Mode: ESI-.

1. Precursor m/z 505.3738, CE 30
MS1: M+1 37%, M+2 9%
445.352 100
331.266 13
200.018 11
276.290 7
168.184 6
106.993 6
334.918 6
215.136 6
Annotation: Tentative composition C27H53O8-. This scan alone may not settle the call. Retention 12.6 min.
Peak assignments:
- 445.352 C25H49O6- loss of C2H4O2

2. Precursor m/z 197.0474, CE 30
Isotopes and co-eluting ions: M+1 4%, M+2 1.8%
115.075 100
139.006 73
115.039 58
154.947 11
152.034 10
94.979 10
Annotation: Tentative formulas, best first: C6H13O5S- (73% of fragment height). The first would be C6H14O5S as [M-H]-. Assuming C6H13O5S-: main product ions: 139.006 C3H7O4S-, 115.075 C6H11O2-, 115.039 C5H7O3-. Retention 12.6 min.

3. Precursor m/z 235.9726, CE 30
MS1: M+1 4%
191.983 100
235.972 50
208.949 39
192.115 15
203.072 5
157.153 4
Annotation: Reads as inorganic or metal-containing ion. Retention 12.6 min.

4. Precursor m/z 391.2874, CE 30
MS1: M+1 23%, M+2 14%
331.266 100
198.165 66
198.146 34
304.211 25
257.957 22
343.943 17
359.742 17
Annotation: Tentative composition C21H43O4S-. This scan alone may not settle the call. Retention 12.6 min.

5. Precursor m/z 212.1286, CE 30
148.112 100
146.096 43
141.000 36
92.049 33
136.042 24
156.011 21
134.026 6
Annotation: Precursor loses CH2O2 + H2O to 148.112. The spectrum may be mixed. Retention 12.6 min.

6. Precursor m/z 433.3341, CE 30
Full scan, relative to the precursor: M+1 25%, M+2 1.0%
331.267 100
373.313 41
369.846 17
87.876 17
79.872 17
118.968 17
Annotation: Tentative formulas, best first: C24H49O4S- (50% of fragment height). Retention 12.6 min.

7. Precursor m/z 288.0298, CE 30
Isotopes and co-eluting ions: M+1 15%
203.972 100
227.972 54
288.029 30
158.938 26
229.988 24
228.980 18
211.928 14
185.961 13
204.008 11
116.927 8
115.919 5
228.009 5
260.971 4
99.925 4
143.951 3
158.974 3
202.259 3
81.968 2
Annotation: Reads as inorganic or metal-containing ion. Retention 12.6 min.

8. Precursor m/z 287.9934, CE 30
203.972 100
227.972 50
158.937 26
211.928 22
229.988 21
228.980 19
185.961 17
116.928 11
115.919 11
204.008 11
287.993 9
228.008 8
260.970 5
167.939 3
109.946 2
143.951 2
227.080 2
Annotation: Reads as inorganic or metal-containing ion. The spectrum may be mixed. Retention 12.6 min.

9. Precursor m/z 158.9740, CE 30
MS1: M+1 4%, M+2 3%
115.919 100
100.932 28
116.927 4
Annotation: Reads as inorganic or metal-containing ion. Retention 12.6 min.

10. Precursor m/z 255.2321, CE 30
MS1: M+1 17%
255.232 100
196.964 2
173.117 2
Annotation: Tentative composition C16H31O2-. This scan alone may not settle the call. Retention 12.6 min.

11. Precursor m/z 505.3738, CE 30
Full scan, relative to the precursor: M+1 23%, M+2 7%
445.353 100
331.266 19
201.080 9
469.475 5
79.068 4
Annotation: Tentative composition C27H53O8-. This scan alone may not settle the call. Retention 12.6 min.

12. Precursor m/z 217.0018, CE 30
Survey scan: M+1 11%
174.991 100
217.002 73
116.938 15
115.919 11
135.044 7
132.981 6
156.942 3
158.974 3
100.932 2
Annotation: Precursor loses C2H2O to 174.991. Tentative formulas, best first: C4H11O6P2- (46% of fragment height). Retention 12.6 min.

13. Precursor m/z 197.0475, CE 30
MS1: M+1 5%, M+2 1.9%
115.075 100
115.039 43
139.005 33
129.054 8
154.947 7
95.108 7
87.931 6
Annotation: Tentative formulas, best first: C6H13O5S- (68% of fragment height). The first would be C6H14O5S as [M-H]-. Assuming C6H13O5S-: peaks explained: 139.005 C3H7O4S-, 129.054 C6H9O3-, 115.075 C6H11O2-, 115.039 C5H7O3-. Retention 12.6 min.

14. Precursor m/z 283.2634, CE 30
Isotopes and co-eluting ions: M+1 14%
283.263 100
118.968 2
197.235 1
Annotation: Tentative composition C18H35O2-. Retention 12.6 min.

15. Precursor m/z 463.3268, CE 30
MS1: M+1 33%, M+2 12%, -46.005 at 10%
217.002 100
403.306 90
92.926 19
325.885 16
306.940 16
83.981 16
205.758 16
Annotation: Tentative composition C24H47O8-. This scan alone may not settle the call. Much of the strong signal is not assigned to this ion. Retention 12.6 min.

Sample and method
Sample origin: Homo sapiens
Acquired on: Thermo Q Exactive Plus Orbitrap
Sample metadata: material: jejunum lumen supernatant; method: CSH, negative mode; time: time point 11; factor: Time point 11
Study: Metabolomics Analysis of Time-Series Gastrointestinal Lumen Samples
